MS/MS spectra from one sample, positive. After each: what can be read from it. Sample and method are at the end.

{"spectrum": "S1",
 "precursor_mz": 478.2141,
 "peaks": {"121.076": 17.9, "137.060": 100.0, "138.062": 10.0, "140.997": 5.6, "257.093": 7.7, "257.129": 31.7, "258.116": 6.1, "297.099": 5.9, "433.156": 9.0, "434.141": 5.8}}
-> Best ion formula, uncertain: C23H32N3O8+. RT 69 s.
Assigned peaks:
  258.116 C8H20NO8+
  137.060 C8H9O2+
  121.076 C7H9N2+

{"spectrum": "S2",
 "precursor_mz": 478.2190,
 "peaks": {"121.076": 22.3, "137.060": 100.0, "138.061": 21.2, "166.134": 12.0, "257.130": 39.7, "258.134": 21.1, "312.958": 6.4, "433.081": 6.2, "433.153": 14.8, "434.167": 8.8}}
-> Likely formula C23H31N3O8 ([M+H]+, ion C23H32N3O8+). RT 70 s.
Assigned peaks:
  258.134 C12H20NO5+
  257.130 C20H17+
  166.134 C9H16N3+
  137.060 C8H9O2+
  121.076 C7H9N2+

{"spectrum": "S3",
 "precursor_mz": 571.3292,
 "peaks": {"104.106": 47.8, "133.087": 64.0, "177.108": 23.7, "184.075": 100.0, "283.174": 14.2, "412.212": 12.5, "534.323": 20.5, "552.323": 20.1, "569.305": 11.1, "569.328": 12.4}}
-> Low-mass fragments fit 104.106 C5H14NO+. Possible markers: 104.106 (choline). Formula: undetermined. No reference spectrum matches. RT 232 s.

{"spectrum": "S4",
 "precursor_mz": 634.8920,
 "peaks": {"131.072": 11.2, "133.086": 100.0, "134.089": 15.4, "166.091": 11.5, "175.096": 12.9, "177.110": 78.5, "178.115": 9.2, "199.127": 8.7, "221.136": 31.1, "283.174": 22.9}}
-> Low-mass fragments fit 133.086 C6H13O3+. Possible markers: 133.086 (polyethylene glycol unit). Formula: undetermined. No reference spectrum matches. RT 237 s.

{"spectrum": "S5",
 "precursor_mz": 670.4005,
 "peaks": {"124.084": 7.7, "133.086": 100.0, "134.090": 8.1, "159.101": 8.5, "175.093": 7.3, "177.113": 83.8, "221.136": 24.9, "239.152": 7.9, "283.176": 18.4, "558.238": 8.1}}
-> Low-mass fragments fit 159.101 C8H15O3+, 133.086 C6H13O3+. Possible markers: 133.086 (polyethylene glycol unit). Formula: undetermined. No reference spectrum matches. RT 240 s.

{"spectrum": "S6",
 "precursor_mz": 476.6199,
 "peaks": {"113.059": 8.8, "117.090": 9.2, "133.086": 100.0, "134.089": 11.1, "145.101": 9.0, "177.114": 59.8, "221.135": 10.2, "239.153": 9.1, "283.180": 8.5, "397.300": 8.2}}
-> Low-mass fragments fit 145.101 C11H13+, 133.086 C6H13O3+. Possible markers: 133.086 (polyethylene glycol unit). Formula: undetermined. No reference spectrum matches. RT 243 s.

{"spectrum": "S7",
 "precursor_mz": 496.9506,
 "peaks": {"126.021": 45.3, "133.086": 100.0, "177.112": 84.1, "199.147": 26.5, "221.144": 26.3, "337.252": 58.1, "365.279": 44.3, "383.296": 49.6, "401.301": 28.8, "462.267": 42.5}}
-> Low-mass fragments fit 133.086 C6H13O3+. Possible markers: 133.086 (polyethylene glycol unit). Formula: undetermined. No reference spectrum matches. RT 244 s.

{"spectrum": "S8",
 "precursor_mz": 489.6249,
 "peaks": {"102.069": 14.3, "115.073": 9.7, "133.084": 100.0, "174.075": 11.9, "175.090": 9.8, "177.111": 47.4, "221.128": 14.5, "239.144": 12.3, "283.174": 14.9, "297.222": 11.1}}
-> Formula: undetermined. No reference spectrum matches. RT 244 s.

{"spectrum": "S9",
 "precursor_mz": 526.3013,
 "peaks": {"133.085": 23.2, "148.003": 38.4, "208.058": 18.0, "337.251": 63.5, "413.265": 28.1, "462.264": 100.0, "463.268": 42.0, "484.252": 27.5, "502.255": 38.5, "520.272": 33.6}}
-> Losses from the precursor: C3H6 to 484.252. Formula: undetermined. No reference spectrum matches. RT 247 s.

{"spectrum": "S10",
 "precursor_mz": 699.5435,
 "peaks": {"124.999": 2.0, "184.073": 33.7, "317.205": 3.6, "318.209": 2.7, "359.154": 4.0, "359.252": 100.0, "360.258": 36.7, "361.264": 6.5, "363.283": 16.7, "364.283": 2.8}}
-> Best ion formula, uncertain: C39H76N2O6P+. RT 449 s.

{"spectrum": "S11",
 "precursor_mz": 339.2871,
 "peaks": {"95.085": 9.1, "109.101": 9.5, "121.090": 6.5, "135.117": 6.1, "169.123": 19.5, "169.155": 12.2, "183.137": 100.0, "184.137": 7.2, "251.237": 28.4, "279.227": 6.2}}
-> Low-mass fragments fit 135.117 C10H15+, 109.101 C8H13+, 95.085 C7H11+. Tentative formulas, best first: C21H39O3+ 0.26. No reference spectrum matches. RT 461 s.

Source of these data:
Source given for the study: animalia
Acquired on: maXis
Preparation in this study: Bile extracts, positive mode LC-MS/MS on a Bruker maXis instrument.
Material: bile
Method: positive mode LC-MS/MS, maXis
Project: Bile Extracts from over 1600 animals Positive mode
